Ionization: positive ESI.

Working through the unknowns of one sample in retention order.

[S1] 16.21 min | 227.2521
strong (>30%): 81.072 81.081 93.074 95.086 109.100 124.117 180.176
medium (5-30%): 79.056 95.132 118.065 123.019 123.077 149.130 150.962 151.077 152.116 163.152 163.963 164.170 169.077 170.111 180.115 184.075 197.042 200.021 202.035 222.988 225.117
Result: Formula: undetermined. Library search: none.

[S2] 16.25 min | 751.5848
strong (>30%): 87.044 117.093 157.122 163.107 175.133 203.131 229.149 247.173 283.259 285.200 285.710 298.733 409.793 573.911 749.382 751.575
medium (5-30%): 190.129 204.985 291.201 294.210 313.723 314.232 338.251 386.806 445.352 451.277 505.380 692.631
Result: Small ions: 117.093 C6H13O2+, 87.044 C4H7O2+. Formula: undetermined. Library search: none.

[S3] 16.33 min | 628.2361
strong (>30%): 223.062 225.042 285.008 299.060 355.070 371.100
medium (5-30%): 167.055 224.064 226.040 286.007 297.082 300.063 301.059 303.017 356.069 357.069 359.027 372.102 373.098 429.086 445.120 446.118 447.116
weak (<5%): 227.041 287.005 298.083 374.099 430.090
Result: Reads as siloxane background ion.

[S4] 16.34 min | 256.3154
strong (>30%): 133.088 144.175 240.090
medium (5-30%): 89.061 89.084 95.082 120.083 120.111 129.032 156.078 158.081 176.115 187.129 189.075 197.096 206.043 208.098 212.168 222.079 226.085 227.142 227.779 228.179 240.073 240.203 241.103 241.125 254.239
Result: Formula: undetermined. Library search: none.

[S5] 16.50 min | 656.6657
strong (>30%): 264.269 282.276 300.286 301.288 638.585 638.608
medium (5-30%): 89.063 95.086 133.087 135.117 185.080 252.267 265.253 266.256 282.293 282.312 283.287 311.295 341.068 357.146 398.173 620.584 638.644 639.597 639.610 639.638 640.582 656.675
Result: Mass differences fit NH3 to 639.638. Small ions: 95.086 C7H11+. Formula: undetermined. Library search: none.

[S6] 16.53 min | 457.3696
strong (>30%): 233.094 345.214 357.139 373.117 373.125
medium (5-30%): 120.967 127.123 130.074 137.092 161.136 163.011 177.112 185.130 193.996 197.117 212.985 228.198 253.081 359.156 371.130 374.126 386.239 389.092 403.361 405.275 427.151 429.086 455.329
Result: Small ions: 127.123 C7H15N2+. Formula: undetermined. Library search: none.

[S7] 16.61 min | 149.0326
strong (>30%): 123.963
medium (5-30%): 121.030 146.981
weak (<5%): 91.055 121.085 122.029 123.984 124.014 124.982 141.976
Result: Reads as inorganic or metal-containing ion.

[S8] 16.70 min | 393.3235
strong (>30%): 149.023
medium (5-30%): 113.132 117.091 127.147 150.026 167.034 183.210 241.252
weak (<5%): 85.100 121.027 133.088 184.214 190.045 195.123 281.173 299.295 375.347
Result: Small ions: 127.147 C9H19+, 113.132 C8H17+. Formula: undetermined. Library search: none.

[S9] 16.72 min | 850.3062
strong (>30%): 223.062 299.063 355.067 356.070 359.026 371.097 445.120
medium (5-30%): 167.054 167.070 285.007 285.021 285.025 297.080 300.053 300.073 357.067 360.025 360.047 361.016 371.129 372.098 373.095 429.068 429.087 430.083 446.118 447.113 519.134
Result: Reads as siloxane background ion.

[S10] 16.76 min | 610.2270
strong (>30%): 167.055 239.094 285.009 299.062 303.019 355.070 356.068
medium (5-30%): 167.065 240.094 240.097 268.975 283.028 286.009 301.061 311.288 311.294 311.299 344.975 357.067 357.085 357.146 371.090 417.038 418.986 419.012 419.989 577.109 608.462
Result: Reads as siloxane background ion. A better scan would help confirm this.

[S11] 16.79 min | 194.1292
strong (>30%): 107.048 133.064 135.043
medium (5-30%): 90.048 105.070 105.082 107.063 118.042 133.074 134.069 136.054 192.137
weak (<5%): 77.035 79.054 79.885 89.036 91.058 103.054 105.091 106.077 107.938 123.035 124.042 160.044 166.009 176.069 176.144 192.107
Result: Composition C10H16N3O+; not identified further. A better scan would help confirm this.

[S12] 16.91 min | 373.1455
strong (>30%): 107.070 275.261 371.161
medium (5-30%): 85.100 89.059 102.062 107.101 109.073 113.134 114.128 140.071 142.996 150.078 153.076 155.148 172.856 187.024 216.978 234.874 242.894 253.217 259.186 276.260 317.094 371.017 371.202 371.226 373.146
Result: Small ions: 114.128 C7H16N+, 107.070 C4H11O3+, 85.100 C6H13+. Formula: undetermined. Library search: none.

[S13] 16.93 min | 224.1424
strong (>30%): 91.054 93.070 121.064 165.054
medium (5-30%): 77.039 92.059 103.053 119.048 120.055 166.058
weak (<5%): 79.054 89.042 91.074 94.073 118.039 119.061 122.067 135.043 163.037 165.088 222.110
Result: Formula candidates: C11H18N3O2+ (score 0.12, explains 83%). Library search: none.

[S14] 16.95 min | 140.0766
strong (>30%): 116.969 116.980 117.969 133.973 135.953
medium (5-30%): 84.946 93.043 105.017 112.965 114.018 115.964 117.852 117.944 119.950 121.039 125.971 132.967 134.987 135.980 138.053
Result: Formula: undetermined. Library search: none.

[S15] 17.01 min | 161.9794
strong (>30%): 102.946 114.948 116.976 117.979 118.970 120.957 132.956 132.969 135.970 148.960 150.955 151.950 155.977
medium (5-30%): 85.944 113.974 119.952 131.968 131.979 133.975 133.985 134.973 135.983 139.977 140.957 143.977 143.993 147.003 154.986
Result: Reads as inorganic or metal-containing ion. A better scan would help confirm this.

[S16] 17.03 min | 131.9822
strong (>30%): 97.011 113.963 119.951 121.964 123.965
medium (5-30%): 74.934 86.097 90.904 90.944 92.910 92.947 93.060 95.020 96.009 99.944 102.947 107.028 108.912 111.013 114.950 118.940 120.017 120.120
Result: Formula: undetermined. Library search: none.

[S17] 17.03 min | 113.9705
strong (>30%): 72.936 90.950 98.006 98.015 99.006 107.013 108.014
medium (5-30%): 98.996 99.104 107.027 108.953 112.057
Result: Reads as inorganic or metal-containing ion. A better scan would help confirm this.

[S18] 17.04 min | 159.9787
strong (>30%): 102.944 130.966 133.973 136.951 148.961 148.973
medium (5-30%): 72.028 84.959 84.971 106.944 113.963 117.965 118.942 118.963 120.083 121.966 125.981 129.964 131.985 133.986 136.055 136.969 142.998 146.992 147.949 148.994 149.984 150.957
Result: Formula: undetermined. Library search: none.

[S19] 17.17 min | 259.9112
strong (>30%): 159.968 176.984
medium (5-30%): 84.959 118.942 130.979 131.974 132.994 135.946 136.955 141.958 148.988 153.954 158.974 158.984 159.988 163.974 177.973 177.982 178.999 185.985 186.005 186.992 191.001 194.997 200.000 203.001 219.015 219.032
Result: Reads as inorganic or metal-containing ion.
